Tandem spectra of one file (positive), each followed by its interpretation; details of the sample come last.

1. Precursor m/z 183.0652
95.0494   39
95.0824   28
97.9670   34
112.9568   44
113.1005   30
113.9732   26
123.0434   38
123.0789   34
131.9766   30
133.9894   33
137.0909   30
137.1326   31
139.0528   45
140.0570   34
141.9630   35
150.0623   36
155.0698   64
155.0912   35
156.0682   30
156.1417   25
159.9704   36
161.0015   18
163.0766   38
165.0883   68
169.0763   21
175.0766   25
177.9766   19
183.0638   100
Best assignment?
Best ion formula, uncertain: C9H11O4+. Much of the strong signal is not assigned to this ion. It comes off at 2.8 min.

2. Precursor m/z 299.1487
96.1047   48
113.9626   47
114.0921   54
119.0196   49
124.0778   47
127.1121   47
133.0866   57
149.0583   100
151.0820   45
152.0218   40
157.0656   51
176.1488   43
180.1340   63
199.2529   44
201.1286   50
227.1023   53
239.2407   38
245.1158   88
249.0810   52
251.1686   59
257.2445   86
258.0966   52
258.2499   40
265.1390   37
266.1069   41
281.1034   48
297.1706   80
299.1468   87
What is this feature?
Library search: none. No formula scored well. Mass differences fit 3 H2O to 245.1158. Fragments with one fitting formula: 133.0866 C6H13O3+, 127.1121 C8H15O+. It comes off at 2.7 min.

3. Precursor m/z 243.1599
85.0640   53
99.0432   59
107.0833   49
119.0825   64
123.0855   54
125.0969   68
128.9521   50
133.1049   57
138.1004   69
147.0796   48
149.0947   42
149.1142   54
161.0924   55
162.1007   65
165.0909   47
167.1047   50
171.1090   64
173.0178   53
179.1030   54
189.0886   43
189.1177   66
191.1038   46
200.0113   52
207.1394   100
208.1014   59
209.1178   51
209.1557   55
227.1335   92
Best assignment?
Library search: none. No formula scored well. Mass differences fit 2 H2O to 207.1394. It comes off at 2.9 min.

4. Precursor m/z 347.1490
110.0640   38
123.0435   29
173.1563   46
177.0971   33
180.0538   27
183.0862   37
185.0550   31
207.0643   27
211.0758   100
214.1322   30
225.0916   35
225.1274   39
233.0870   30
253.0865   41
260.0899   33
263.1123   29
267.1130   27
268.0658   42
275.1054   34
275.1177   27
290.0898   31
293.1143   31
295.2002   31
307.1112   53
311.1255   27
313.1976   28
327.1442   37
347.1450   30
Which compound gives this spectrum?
Best ion formula, uncertain: C19H23O6+. Much of the strong signal is not assigned to this ion. It comes off at 2.6 min.

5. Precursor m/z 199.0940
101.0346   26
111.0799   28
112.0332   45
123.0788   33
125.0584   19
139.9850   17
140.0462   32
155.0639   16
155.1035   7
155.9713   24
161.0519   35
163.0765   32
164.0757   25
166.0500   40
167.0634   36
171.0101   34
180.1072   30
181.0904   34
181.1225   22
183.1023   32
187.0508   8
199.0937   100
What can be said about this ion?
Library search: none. No formula scored well. Mass differences fit CO2 to 155.1035. It comes off at 2.7 min.

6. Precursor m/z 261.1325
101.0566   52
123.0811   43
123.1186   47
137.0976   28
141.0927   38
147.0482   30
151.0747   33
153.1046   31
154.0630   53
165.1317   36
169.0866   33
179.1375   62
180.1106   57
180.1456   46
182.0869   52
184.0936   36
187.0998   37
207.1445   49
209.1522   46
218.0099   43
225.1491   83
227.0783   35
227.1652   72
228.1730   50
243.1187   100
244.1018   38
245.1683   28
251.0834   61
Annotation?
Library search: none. No formula scored well. Fragments with one fitting formula: 169.0866 C9H13O3+, 123.0811 C8H11O+. It comes off at 2.6 min.

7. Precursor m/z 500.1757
133.0990   4
137.0604   4 <C8H9O2+>
137.0958   6 <C9H13O+>
140.0656   4
145.0493   8 <C6H9O4+>
167.0712   6 <C9H11O3+>
181.0499   100 <C9H9O4+>
181.1305   5
182.0550   10
191.1447   7
199.0597   11 <C9H11O5+>
200.0685   8
200.0983   5
209.1525   12
215.0233   4
227.0633   5
241.1076   4
267.1572   4
283.1520   5
285.1287   6
307.1170   4 <C16H19O6+>
325.0941   8
338.1042   4
343.1025   19 <C15H19O9+>
384.1974   4
416.0713   5
481.2580   5
484.2763   4
Identity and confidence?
Best ion formula, uncertain: C22H30NO12+. Estimated probability 0.57. It comes off at 3.0 min.
Candidates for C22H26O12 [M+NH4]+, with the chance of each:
- 0.29 4-Hydroxy-2-methoxyphenol 1-O-(6-O-syringoyl)glucoside, COc1cc(O)ccc1OC1OC(COC(=O)c2cc(OC)c(O)c(OC)c2)C(O)C(O)C1O
- 0.06 COc1cc(OC2OC(COC(=O)c3cc(OC)c(O)c(OC)c3)C(O)C(O)C2O)ccc1O
- 0.03 COc1ccc(OC2OC(COC(=O)c3cc(OC)c(O)c(OC)c3)C(O)C(O)C2O)c(O)c1
- 0.62 not listed

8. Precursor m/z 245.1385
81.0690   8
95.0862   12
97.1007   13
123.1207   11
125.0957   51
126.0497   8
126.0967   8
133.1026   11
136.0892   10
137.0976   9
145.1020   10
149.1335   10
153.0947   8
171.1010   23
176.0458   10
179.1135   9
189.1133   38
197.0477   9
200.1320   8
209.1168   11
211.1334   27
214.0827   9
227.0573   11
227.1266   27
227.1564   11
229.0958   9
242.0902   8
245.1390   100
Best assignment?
Best ion formula, uncertain: C12H21O5+. Possibly formed in the source. It comes off at 3.0 min.

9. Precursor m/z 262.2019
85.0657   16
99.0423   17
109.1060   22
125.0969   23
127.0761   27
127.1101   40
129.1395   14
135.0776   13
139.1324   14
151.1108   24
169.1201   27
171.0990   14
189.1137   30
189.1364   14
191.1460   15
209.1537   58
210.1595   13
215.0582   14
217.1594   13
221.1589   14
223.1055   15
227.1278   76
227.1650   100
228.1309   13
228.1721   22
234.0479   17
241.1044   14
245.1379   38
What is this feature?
Best ion formula, uncertain: C13H28NO4+. Much of the strong signal is not assigned to this ion. It comes off at 3.0 min.

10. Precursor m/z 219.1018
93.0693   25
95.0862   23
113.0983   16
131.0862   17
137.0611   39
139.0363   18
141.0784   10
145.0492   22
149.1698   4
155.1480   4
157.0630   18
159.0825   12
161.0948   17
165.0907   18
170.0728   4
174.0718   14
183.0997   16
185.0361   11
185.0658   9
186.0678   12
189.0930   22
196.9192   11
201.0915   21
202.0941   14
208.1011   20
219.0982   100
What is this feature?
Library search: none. No formula scored well. Mass differences fit H2O to 201.0915. Fragments with one fitting formula: 131.0862 C10H11+, 95.0862 C7H11+, 93.0693 C7H9+. It comes off at 2.8 min.

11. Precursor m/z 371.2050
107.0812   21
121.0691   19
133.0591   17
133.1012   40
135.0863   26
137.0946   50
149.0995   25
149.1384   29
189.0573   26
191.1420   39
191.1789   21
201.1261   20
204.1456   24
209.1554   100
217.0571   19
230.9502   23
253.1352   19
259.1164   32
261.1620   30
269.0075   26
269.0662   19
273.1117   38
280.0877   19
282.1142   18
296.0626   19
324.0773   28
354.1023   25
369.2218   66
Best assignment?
Best ion formula, uncertain: C19H31O7+. This scan alone may not settle the call. Much of the strong signal is not assigned to this ion. It comes off at 2.9 min.

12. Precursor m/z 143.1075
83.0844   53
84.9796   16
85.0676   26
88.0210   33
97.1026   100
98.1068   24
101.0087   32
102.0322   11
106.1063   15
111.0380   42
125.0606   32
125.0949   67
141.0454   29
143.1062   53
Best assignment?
Best ion formula, uncertain: C8H15O2+. This scan alone may not settle the call. It comes off at 2.7 min.

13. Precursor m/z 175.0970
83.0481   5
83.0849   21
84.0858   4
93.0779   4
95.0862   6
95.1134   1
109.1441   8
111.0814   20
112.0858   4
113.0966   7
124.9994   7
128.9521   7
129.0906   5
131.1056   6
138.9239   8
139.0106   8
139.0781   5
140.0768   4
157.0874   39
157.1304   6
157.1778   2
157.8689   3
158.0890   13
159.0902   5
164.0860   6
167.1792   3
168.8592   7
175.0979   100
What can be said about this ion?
Ion C8H15O4+, likely [M+H]+ of C8H14O4; structure open. It comes off at 2.8 min.

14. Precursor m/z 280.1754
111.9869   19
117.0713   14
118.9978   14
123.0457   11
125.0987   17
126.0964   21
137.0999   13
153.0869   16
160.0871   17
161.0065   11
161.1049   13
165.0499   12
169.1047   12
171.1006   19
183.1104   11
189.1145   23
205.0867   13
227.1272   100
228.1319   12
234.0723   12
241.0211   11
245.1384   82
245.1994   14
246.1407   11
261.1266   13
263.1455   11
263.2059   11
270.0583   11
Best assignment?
Ion formula C12H26NO6+; adduct and structure open. It comes off at 3.0 min.

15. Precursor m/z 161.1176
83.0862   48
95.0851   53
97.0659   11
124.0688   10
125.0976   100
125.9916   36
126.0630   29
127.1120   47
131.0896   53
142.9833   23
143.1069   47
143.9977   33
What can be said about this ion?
Ion C8H17O3+, likely [M+H]+ of C8H16O3; structure open. It comes off at 2.8 min.

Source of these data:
Species: Homo sapiens
Mass spectrometer: maXis
Sample: extract: ethanol-water (1:1); clinical group: healthy; material: skin swab; method: C18 reverse phase, ESI positive, maXis
Study: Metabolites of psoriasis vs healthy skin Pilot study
